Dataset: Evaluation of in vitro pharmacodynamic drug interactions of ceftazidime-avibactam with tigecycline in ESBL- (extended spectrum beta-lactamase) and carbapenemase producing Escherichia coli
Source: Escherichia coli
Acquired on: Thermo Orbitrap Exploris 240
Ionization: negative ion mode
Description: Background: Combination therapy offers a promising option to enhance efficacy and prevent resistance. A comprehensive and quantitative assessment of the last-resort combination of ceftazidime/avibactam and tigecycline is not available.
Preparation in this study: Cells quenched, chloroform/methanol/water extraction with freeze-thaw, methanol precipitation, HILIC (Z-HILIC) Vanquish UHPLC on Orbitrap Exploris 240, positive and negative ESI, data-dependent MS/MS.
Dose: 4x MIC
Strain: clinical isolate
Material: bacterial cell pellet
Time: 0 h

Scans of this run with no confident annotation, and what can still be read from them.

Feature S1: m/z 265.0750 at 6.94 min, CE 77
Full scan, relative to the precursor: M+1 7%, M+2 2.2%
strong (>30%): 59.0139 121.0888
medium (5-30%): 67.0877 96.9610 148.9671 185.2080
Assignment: Best ion formula, uncertain: C10H17O6S-. This scan alone may not settle the call. Some main peaks are unassigned, so the spectrum may be mixed.

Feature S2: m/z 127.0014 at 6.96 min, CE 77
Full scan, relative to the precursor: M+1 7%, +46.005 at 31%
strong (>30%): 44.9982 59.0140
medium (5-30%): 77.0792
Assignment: Reads as salt cluster ion (C3H4O4Na-). This scan alone may not settle the call. Confidence 0.95.

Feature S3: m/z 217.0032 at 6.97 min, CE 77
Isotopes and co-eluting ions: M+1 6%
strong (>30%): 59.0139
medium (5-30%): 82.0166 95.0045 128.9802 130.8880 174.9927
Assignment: Losses from the precursor: C2H2O to 174.9927. Formula candidates: C4H11O6P2- (score 0.16, explains 62%). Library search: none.

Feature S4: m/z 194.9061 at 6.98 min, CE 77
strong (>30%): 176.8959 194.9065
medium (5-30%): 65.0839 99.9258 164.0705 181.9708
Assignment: Likely inorganic or metal-containing ion. Confidence 0.65.

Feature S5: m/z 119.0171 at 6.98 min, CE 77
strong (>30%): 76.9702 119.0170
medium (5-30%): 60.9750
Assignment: Best ion formula, uncertain: C4H7O2S-. Class: Sulfonyls. Confidence 0.51. The spectrum may be mixed.
Fragment ions: 60.9750 CHOS- loss of C3H6O | 76.9702 CHO2S- loss of C3H6 | 119.0170 precursor

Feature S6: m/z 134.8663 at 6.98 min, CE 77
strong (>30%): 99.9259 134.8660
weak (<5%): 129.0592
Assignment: Likely inorganic or metal-containing ion. This scan alone may not settle the call. Confidence 0.78. The spectrum may be mixed.

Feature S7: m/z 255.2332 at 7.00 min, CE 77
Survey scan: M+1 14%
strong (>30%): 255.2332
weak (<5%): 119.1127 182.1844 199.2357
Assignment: Best ion formula, uncertain: C16H31O2-.

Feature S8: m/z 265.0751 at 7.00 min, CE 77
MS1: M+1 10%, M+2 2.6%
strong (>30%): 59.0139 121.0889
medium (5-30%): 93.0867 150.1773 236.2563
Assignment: Composition C10H17O6S-; not identified further. This scan alone may not settle the call.

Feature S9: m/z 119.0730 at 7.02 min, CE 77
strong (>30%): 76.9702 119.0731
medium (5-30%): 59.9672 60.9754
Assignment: Likely inorganic or metal-containing ion. Confidence 0.80. The spectrum may be mixed.

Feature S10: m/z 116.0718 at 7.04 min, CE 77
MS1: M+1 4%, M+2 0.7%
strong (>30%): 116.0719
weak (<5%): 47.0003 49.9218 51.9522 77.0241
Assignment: Composition C5H10NO2-; not identified further.

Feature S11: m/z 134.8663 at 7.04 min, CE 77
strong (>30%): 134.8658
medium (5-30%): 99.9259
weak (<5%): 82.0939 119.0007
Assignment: Likely inorganic or metal-containing ion. This scan alone may not settle the call. Confidence 0.78. The spectrum may be mixed.

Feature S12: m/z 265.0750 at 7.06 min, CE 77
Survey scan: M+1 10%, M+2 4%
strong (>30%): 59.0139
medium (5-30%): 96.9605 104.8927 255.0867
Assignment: Ion C10H17O6S-, likely [M-H]- of C10H18O6S; structure open. This scan alone may not settle the call. Confidence 0.71.
Fragment ions: 59.0139 C2H3O2- | 96.9605 HO4S-

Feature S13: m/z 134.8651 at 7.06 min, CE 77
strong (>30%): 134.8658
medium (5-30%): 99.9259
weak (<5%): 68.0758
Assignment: Likely inorganic or metal-containing ion. This scan alone may not settle the call. Confidence 0.78. The spectrum may be mixed.

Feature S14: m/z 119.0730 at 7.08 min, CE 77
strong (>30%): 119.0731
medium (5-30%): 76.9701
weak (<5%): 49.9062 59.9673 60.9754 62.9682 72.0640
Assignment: Likely inorganic or metal-containing ion. This scan alone may not settle the call. Confidence 0.78.

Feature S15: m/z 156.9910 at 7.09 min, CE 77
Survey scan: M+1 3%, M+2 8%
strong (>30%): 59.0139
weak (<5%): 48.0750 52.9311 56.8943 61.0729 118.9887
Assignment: Losses from the precursor: H3PO4 to 59.0139. No confident formula. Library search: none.

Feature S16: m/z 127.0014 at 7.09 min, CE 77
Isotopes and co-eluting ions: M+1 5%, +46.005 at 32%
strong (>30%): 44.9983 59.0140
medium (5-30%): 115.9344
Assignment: Reads as salt cluster ion (C3H4O4Na-). This scan alone may not settle the call. Confidence 0.94.
